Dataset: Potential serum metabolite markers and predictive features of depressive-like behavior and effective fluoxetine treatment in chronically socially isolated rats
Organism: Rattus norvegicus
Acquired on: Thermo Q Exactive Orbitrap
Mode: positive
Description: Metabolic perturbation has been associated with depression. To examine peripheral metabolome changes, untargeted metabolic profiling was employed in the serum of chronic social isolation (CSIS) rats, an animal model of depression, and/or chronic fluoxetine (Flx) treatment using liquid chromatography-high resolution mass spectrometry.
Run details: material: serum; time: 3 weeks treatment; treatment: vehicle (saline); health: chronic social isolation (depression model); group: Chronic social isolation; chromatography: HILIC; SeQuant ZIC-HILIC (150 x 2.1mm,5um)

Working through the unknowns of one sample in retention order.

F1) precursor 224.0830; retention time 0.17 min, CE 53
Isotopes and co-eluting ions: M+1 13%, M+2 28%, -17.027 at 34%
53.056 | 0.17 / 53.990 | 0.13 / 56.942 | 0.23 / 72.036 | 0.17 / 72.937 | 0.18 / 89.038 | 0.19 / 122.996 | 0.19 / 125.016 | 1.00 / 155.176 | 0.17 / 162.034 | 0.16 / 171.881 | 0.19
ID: Best ion formula, uncertain: C12H15ClNO+. This scan alone may not settle the call. Some main peaks are unassigned, so the spectrum may be mixed.

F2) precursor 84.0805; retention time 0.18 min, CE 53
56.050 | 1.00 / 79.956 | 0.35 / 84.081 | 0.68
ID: Ion formula C5H10N+; adduct and structure open. This scan alone may not settle the call. (p = 0.97) The spectrum may be mixed.
Assigned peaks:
- m/z 56.050 C3H6N+ loss of C2H4
- m/z 84.081 C5H10N+ (precursor)

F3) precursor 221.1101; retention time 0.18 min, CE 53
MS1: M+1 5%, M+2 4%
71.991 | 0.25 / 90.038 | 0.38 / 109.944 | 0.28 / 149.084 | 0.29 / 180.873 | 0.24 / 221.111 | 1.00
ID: [M+H]+ of C12H16N2S, probably Xylazine, Cc1cccc(C)c1NC1=NCCCS1.
